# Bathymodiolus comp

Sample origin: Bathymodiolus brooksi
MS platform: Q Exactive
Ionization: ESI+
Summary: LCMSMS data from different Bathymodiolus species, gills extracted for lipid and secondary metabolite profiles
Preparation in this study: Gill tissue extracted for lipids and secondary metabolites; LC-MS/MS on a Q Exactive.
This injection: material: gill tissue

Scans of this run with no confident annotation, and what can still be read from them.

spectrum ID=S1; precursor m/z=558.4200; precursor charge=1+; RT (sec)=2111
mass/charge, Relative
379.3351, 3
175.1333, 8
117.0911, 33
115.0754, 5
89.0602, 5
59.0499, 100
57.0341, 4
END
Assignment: [M+NH4]+ of C27H56O10; best candidate, uncertain: PPG (9), CC(O)COC(C)COC(C)COC(C)COC(C)COC(C)COC(C)COC(C)COC(C)CO. Likely class: Organooxygen compounds.
Possible structures for C27H56O10 [M+NH4]+ (probability): PPG (9), CC(O)COC(C)COC(C)COC(C)COC(C)COC(C)COC(C)COC(C)COC(C)CO, p=0.58 | other, p=0.42
Peak assignments: m/z 175.1333 C9H19O3+ | m/z 117.0911 C6H13O2+ | m/z 115.0754 C6H11O2+ | m/z 89.0602 C4H9O2+ | m/z 59.0499 C3H7O+ | m/z 57.0341 C3H5O+

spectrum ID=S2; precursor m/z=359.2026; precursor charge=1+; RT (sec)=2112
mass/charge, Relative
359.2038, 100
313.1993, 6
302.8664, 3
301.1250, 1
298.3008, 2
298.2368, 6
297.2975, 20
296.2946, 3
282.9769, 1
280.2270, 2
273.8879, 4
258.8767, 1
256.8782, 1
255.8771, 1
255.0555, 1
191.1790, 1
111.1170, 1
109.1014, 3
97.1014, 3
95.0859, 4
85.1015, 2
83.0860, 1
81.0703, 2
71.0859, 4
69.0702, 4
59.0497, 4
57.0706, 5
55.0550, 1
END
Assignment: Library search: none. Formula: undetermined. Neutral losses: CH2O2 to 313.1993. Small ions: 109.1014 C8H13+, 97.1014 C7H13+, 95.0859 C7H11+, 85.1015 C6H13+, 83.0860 C6H11+, 81.0703 C6H9+, 71.0859 C5H11+, 69.0702 C5H9+, 59.0497 C3H7O+.

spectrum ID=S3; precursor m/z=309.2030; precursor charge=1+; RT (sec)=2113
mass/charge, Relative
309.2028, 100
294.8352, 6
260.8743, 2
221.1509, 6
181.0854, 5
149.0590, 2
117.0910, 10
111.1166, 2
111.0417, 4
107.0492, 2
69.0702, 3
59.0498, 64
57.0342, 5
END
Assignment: [M+Na]+ of C16H30O4; best candidate, uncertain: 2,2,4-Trimethyl-1,3-pentadienol diisobutyrate, CC(C)C(=O)OCC(C)(C)C(OC(=O)C(C)C)C(C)C.
Possible structures for C16H30O4 [M+Na]+ (probability): 2,2,4-Trimethyl-1,3-pentadienol diisobutyrate, CC(C)C(=O)OCC(C)(C)C(OC(=O)C(C)C)C(C)C, p=0.52 | other, p=0.48
Peak assignments: m/z 309.2028 C16H30NaO4+ precursor | m/z 221.1509 C12H22NaO2+ | m/z 117.0910 C6H13O2+ | m/z 111.0417 C4H8NaO2+ | m/z 69.0702 C5H9+ | m/z 59.0498 C3H7O+ | m/z 57.0342 C3H5O+

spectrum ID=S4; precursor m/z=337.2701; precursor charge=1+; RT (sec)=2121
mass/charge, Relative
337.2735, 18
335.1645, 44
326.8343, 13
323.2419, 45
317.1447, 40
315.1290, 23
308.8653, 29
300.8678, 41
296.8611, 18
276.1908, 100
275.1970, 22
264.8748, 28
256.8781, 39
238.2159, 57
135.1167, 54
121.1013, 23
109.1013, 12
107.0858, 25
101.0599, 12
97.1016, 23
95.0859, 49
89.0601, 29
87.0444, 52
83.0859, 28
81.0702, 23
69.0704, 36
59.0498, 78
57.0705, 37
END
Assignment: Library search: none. Formula: undetermined. Small ions: 135.1167 C10H15+, 121.1013 C9H13+, 109.1013 C8H13+, 107.0858 C8H11+, 101.0599 C5H9O2+, 97.1016 C7H13+, 95.0859 C7H11+, 89.0601 C4H9O2+, 87.0444 C4H7O2+, 83.0859 C6H11+, 81.0702 C6H9+, 69.0704 C5H9+, 59.0498 C3H7O+, 57.0705 C4H9+. Possible markers: 89.0601 (polyethylene glycol unit).

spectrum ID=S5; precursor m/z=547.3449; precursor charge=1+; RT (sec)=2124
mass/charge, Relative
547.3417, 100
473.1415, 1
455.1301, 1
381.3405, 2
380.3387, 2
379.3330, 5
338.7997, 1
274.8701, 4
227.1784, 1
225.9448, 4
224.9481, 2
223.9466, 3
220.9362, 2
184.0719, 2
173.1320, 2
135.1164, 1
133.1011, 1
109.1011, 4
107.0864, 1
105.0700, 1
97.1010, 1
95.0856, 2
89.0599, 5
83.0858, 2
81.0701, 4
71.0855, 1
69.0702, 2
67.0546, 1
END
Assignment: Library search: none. Formula: undetermined. Small ions: 133.1011 C10H13+, 109.1011 C8H13+, 105.0700 C8H9+, 97.1010 C7H13+, 95.0856 C7H11+, 89.0599 C4H9O2+, 83.0858 C6H11+, 81.0701 C6H9+, 71.0855 C5H11+, 69.0702 C5H9+, 67.0546 C5H7+. Possible markers: 89.0599 (polyethylene glycol unit).

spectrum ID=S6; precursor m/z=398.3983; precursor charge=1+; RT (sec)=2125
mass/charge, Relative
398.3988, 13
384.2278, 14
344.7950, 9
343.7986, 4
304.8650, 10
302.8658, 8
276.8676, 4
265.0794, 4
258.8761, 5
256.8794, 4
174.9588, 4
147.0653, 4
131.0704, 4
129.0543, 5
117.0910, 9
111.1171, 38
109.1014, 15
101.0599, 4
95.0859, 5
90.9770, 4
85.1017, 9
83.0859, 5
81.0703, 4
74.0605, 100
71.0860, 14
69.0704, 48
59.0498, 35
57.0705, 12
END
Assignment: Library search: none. Candidate ion formulas, none certain: C25H52NO2+ (score 0.79, explains 71%). The first would be C25H51NO2 as [M+H]+. Assuming C25H52NO2+: fragments: 117.0910 C6H13O2+, 111.1171 C8H15+, 109.1014 C8H13+, 101.0599 C5H9O2+, 95.0859 C7H11+, 85.1017 C6H13+, 83.0859 C6H11+, 81.0703 C6H9+, 74.0605 C3H8NO+, 71.0860 C5H11+, 69.0704 C5H9+, 59.0498 C3H7O+, 57.0705 C4H9+.

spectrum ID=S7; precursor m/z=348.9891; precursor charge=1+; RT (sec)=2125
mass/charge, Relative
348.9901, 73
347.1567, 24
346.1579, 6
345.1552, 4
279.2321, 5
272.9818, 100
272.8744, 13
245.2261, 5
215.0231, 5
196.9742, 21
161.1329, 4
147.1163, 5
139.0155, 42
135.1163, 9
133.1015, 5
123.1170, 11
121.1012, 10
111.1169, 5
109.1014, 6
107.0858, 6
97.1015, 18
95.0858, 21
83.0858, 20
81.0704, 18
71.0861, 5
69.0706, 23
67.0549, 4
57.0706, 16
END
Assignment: C9H18Cl3NaO4P+; most likely C9H18Cl3O4P as [M+Na]+. No structure assigned.
Possible structures for C9H18Cl3O4P [M+Na]+ (probability): Tris(1-chloro-2-propyl)phosphate, CC(CCl)OP(=O)(OC(C)CCl)OC(C)CCl, p=0.10 | Tris(3-chloropropyl) phosphate, O=P(OCCCCl)(OCCCCl)OCCCCl, p=0.03 | other, p=0.87
Peak assignments: m/z 348.9901 C9H18Cl3NaO4P+ precursor | m/z 272.9818 C6H13Cl2NaO4P+ | m/z 215.0231 C6H13ClO4P+ | m/z 123.1170 C9H15+ | m/z 121.1012 C9H13+ | m/z 111.1169 C8H15+ | m/z 109.1014 C8H13+ | m/z 107.0858 C8H11+ | m/z 97.1015 C7H13+ | m/z 95.0858 C7H11+ | m/z 83.0858 C6H11+ | m/z 81.0704 C6H9+ | m/z 71.0861 C5H11+ | m/z 69.0706 C5H9+ | m/z 67.0549 C5H7+ | m/z 57.0706 C4H9+

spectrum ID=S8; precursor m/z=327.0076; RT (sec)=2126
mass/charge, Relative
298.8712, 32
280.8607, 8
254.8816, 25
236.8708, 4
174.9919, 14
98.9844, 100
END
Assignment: Tentative composition C9H19Cl3O4P+. Likely class: Organic phosphoric acids and derivatives.
Possible structures for C9H18Cl3O4P [M+H]+ (probability): Tris(1-chloro-2-propyl)phosphate, CC(CCl)OP(=O)(OC(C)CCl)OC(C)CCl, p=0.22 | other, p=0.78

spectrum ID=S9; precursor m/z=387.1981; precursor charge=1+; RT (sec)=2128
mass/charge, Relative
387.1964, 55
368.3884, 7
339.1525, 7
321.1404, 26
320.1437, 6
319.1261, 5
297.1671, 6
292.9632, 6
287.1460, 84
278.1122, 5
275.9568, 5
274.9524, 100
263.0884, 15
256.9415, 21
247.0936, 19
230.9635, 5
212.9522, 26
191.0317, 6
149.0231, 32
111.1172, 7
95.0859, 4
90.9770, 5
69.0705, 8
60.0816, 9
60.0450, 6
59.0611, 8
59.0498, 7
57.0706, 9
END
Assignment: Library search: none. Formula: undetermined. Small ions: 111.1172 C8H15+, 69.0705 C5H9+, 60.0450 C2H6NO+, 59.0498 C3H7O+.

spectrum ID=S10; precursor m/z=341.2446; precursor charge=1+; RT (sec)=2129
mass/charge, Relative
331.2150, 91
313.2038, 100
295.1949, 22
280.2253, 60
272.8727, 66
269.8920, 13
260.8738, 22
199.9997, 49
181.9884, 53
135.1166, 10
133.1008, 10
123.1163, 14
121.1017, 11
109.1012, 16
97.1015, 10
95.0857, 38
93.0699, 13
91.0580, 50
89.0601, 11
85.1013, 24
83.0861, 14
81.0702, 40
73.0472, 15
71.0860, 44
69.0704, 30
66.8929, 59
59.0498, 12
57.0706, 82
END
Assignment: Tentative composition C21H34NaO2+. Another ion of the same compound would help confirm this.

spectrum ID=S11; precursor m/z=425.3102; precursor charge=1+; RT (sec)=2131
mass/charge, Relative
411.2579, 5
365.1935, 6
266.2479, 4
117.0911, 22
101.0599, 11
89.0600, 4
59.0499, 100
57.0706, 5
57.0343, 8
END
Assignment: Likely PPG (7), CC(O)COC(C)COC(C)COC(C)COC(C)COC(C)COC(C)CO (C21H44O8, [M+H]+). Likely class: Organooxygen compounds.
Possible structures for C21H44O8 [M+H]+ (probability): PPG (7), CC(O)COC(C)COC(C)COC(C)COC(C)COC(C)COC(C)CO, p=0.72 | other, p=0.28
Peak assignments: m/z 117.0911 C6H13O2+ | m/z 101.0599 C5H9O2+ | m/z 59.0499 C3H7O+ | m/z 57.0706 C4H9+ | m/z 57.0343 C3H5O+

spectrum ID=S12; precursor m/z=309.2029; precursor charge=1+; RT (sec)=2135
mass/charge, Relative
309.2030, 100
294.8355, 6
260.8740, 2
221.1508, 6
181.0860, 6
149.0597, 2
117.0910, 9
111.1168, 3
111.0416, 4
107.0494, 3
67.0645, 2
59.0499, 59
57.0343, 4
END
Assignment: [M+Na]+ of C16H30O4; best candidate, uncertain: 2,2,4-Trimethyl-1,3-pentadienol diisobutyrate, CC(C)C(=O)OCC(C)(C)C(OC(=O)C(C)C)C(C)C.
Possible structures for C16H30O4 [M+Na]+ (probability): 2,2,4-Trimethyl-1,3-pentadienol diisobutyrate, CC(C)C(=O)OCC(C)(C)C(OC(=O)C(C)C)C(C)C, p=0.52 | other, p=0.48
Peak assignments: m/z 309.2030 C16H30NaO4+ precursor | m/z 221.1508 C12H22NaO2+ | m/z 117.0910 C6H13O2+ | m/z 111.1168 C8H15+ | m/z 111.0416 C4H8NaO2+ | m/z 107.0494 C7H7O+ | m/z 59.0499 C3H7O+ | m/z 57.0343 C3H5O+

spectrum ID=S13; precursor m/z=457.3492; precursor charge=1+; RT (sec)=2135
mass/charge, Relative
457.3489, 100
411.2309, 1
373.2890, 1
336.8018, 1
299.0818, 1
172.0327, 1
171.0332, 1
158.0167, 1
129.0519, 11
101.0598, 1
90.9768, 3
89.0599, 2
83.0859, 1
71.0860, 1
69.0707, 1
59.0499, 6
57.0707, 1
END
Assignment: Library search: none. Formula: undetermined. Small ions: 101.0598 C5H9O2+, 89.0599 C4H9O2+, 83.0859 C6H11+, 71.0860 C5H11+. Possible markers: 89.0599 (polyethylene glycol unit).

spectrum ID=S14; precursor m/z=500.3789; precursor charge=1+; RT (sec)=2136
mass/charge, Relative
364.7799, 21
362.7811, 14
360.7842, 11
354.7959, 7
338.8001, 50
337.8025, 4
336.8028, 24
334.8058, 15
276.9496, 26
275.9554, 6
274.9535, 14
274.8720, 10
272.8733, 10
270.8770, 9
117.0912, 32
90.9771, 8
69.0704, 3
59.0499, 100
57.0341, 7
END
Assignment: Tentative composition C24H54NO9+. A better scan would help confirm this. Some main peaks are unassigned, so the spectrum may be mixed.

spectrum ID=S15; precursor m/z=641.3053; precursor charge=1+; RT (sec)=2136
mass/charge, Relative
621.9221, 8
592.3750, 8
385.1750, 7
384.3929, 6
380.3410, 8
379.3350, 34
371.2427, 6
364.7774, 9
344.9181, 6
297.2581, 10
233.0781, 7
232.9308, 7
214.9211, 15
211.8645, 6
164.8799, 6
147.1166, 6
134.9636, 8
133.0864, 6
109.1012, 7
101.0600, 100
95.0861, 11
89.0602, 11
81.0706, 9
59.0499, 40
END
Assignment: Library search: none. Formula: undetermined. Small ions: 147.1166 C11H15+, 133.0864 C6H13O3+, 109.1012 C8H13+, 101.0600 C5H9O2+, 95.0861 C7H11+, 89.0602 C4H9O2+, 81.0706 C6H9+.

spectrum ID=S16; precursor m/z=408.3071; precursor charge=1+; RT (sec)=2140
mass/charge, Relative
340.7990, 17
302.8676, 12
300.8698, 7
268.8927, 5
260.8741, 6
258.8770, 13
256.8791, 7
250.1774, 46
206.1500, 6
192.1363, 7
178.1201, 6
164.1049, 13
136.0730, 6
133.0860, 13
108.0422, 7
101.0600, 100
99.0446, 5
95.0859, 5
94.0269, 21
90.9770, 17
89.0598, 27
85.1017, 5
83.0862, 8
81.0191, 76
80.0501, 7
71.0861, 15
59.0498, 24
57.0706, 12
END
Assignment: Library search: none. Formula: undetermined. Small ions: 133.0860 C6H13O3+, 101.0600 C5H9O2+, 99.0446 C5H7O2+, 95.0859 C7H11+, 89.0598 C4H9O2+, 85.1017 C6H13+, 83.0862 C6H11+, 80.0501 C5H6N+, 71.0861 C5H11+, 59.0498 C3H7O+. Possible markers: 89.0598 (polyethylene glycol unit).

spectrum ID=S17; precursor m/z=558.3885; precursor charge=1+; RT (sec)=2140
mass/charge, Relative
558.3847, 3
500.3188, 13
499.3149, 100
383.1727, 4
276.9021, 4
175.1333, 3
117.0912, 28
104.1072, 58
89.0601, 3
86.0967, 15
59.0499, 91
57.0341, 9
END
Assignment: Composition C28H58NNaO6P+; not identified further. Likely class: Glycerophospholipids.
Peak assignments: m/z 558.3847 C28H58NNaO6P+ precursor | m/z 117.0912 C6H13O2+ | m/z 104.1072 C5H14NO+ | m/z 86.0967 C5H12N+ | m/z 59.0499 C3H7O+ | m/z 57.0341 C3H5O+

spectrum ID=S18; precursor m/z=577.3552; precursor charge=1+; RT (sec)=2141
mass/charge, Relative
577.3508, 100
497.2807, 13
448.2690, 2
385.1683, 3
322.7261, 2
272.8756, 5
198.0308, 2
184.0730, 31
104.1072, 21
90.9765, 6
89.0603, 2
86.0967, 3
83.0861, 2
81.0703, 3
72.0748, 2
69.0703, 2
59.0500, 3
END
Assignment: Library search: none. Formula: undetermined. Small ions: 104.1072 C5H14NO+, 89.0603 C4H9O2+, 86.0967 C5H12N+, 83.0861 C6H11+, 81.0703 C6H9+, 69.0703 C5H9+. Possible markers: 104.1072 (choline).

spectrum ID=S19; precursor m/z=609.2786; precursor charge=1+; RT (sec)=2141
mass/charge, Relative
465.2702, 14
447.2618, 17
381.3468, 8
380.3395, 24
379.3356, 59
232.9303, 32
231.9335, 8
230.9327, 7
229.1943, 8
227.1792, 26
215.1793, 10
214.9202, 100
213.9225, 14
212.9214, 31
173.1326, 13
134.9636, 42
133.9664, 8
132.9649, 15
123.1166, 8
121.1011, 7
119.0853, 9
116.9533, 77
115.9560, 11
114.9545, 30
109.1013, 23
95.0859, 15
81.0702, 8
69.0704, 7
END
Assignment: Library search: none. Formula: undetermined. Small ions: 173.1326 C13H17+, 123.1166 C9H15+, 121.1011 C9H13+, 119.0853 C9H11+, 109.1013 C8H13+, 95.0859 C7H11+, 81.0702 C6H9+, 69.0704 C5H9+.
